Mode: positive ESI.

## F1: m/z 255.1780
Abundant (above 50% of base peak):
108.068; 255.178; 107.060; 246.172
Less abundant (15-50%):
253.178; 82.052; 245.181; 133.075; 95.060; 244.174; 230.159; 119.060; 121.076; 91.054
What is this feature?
Formula: undetermined. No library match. Eluted at 391 s.

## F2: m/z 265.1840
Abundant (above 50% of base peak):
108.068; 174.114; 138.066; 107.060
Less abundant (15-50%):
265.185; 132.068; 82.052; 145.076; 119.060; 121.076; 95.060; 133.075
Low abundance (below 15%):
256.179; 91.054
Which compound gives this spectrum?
Formula: undetermined. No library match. Eluted at 392 s.

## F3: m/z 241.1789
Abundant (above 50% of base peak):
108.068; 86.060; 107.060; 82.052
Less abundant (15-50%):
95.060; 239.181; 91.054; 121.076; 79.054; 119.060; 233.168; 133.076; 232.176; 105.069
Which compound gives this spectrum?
Fragments with one fitting formula: 79.054 C6H7+. Formula: undetermined. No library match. Eluted at 393 s.

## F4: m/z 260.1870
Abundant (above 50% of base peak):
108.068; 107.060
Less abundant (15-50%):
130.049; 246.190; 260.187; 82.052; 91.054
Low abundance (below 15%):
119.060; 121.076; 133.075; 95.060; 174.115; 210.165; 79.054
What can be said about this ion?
Fragments with one fitting formula: 130.049 C5H8NO3+, 119.060 C7H7N2+, 107.060 C6H7N2+, 95.060 C5H7N2+. Formula: undetermined. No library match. Eluted at 393 s.

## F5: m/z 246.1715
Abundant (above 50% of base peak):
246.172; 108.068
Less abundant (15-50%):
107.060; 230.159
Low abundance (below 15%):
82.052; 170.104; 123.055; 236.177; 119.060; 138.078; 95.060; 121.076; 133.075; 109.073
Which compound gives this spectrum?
Fragments with one fitting formula: 119.060 C7H7N2+, 107.060 C6H7N2+, 95.060 C5H7N2+. Formula: undetermined. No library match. Eluted at 394 s.

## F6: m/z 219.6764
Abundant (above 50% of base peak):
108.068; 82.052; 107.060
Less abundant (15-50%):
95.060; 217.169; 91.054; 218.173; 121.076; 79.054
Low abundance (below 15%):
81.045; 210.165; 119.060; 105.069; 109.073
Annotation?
Formula: undetermined. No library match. Eluted at 394 s.

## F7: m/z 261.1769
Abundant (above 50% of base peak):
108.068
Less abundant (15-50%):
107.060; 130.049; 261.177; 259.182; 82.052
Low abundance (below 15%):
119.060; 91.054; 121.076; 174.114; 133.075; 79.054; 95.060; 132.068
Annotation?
Formula: undetermined. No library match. Eluted at 395 s.

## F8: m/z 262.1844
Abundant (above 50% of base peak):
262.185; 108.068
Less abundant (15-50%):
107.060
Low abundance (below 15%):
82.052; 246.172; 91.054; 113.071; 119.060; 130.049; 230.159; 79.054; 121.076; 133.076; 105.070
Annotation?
Losses from the precursor: CH4O to 230.159. Formula: undetermined. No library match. Eluted at 396 s.

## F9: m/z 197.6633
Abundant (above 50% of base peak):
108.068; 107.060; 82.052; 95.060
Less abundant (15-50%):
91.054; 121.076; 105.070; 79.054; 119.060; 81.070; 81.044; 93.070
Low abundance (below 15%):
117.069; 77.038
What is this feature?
Formula: undetermined. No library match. Eluted at 397 s.

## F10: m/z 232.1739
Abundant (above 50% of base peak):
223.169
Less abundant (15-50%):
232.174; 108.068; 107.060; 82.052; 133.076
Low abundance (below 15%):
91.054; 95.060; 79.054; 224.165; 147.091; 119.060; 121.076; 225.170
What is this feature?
Formula: undetermined. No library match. Eluted at 397 s.

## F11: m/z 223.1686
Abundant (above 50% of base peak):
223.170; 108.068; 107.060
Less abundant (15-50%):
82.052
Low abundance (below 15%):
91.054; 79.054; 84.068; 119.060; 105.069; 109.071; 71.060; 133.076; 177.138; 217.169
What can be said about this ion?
Tentative composition C14H23O2+. The call may need more than this one scan. Much of the strong signal is not assigned to this ion. Eluted at 398 s.

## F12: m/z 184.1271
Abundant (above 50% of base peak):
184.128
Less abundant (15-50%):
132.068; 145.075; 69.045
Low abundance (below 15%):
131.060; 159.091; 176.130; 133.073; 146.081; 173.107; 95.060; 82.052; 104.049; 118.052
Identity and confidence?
Formula: undetermined. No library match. Eluted at 398 s.

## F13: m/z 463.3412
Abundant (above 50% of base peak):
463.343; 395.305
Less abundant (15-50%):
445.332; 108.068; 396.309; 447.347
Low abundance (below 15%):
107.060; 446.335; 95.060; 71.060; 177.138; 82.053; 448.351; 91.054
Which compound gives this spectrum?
Losses from the precursor: H2O to 445.332. Fragments with one fitting formula: 95.060 C5H7N2+, 91.054 C7H7+, 71.060 C3H7N2+. Formula: undetermined. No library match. Eluted at 398 s.

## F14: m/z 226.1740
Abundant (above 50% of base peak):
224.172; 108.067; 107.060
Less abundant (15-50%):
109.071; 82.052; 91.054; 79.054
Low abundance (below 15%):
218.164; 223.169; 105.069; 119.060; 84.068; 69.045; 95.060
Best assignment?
Formula: undetermined. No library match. Eluted at 400 s.

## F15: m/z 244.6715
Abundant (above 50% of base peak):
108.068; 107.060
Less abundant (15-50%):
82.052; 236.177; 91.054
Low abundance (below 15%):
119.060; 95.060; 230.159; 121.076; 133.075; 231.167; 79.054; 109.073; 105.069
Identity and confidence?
Formula: undetermined. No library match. Eluted at 400 s.

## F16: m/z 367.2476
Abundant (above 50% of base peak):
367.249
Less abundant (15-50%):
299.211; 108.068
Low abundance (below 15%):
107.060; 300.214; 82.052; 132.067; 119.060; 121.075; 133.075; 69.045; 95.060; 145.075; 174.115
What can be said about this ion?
Fragments with one fitting formula: 107.060 C6H7N2+, 69.045 C3H5N2+. Formula: undetermined. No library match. Eluted at 400 s.

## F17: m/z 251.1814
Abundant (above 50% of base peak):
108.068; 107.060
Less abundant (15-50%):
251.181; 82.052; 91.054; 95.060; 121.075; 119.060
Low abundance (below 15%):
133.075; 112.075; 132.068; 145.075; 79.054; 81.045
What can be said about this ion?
Fragments with one fitting formula: 91.054 C7H7+, 79.054 C6H7+. Formula: undetermined. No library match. Eluted at 400 s.

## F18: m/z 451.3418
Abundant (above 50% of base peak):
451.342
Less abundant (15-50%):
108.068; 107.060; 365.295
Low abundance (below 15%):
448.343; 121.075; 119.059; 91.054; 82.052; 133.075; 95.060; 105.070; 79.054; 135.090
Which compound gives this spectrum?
Fragments with one fitting formula: 105.070 C8H9+, 79.054 C6H7+. Ranked ion formulas (unconfirmed): C28H43N4O+ 0.50. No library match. Eluted at 402 s.

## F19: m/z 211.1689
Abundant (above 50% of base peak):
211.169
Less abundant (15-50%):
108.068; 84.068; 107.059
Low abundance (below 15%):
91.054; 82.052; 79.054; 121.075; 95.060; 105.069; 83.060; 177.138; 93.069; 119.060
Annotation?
Fragments with one fitting formula: 79.054 C6H7+. Formula: undetermined. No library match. Eluted at 402 s.

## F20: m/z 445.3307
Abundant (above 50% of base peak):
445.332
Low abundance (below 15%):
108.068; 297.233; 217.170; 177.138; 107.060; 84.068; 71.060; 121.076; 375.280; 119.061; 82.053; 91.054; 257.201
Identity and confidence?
Fragments with one fitting formula: 91.054 C7H7+, 71.060 C3H7N2+. Formula: undetermined. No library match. Eluted at 403 s.

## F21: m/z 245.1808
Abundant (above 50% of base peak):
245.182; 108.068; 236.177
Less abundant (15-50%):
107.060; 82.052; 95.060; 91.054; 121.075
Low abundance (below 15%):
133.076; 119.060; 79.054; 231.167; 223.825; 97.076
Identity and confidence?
Fragments with one fitting formula: 97.076 C5H9N2+. Formula: undetermined. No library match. Eluted at 403 s.

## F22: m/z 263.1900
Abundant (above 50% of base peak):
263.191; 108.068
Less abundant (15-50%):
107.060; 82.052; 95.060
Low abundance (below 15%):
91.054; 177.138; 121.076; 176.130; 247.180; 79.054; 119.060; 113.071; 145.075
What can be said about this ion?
Formula: undetermined. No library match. Eluted at 403 s.

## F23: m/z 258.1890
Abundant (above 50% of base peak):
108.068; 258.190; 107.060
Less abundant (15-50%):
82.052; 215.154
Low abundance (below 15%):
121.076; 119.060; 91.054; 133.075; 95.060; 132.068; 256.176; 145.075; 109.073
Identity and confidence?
Formula: undetermined. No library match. Eluted at 403 s.

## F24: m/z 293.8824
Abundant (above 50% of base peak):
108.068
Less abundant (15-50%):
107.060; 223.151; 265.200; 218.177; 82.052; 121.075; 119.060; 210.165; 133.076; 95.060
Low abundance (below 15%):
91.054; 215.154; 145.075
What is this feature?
Formula: undetermined. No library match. Eluted at 405 s.

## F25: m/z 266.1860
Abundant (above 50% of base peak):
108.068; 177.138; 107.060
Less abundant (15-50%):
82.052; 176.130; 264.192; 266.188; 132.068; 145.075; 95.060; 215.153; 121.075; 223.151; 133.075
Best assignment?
Fragments with one fitting formula: 107.060 C6H7N2+, 95.060 C5H7N2+. Ranked ion formulas (unconfirmed): C14H24N3O2+ 0.33. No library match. Eluted at 405 s.

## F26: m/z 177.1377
Abundant (above 50% of base peak):
177.138 [C11H17N2+ (precursor)]
Less abundant (15-50%):
108.068; 107.060 [C6H7N2+]; 95.060 [C5H7N2+]; 132.068; 82.053; 145.075; 121.075
Low abundance (below 15%):
128.950; 109.074; 81.044 [C4H5N2+]; 96.067; 117.935; 133.073
Identity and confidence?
C11H17N2+; most likely C11H16N2 as [M+H]+. No structure assigned. Eluted at 405 s.
Chance of each structure for C11H16N2 [M+H]+: (Cyclohexylmethyl)pyrazine, c1cnc(CC2CCCCC2)cn1, p=0.47; not listed, p=0.53

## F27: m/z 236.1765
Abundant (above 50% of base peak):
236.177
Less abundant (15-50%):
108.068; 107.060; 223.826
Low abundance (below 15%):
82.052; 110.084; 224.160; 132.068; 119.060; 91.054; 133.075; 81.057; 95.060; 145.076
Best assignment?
Fragments with one fitting formula: 107.060 C6H7N2+, 95.060 C5H7N2+, 91.054 C7H7+. Formula: undetermined. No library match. Eluted at 406 s.

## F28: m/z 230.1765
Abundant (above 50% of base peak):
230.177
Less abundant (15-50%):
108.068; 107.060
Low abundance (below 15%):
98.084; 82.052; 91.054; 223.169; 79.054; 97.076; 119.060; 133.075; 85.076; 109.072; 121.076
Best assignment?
Formula: undetermined. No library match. Eluted at 407 s.

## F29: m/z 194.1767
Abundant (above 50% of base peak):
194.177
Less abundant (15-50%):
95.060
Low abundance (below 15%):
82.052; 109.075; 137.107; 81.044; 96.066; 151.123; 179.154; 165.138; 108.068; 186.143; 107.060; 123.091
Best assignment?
Fragments with one fitting formula: 151.123 C9H15N2+, 137.107 C8H13N2+. Formula: undetermined. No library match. Eluted at 408 s.

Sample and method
Organism: Spongionella (sponge)
Study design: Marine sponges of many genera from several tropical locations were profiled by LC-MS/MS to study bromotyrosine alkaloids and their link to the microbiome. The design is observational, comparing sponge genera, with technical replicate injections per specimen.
Material: frozen sponge tissue
Extract: dichloromethane-methanol (1:1)
Method: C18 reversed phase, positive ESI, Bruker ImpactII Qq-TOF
Setting: Solomon Islands
Study: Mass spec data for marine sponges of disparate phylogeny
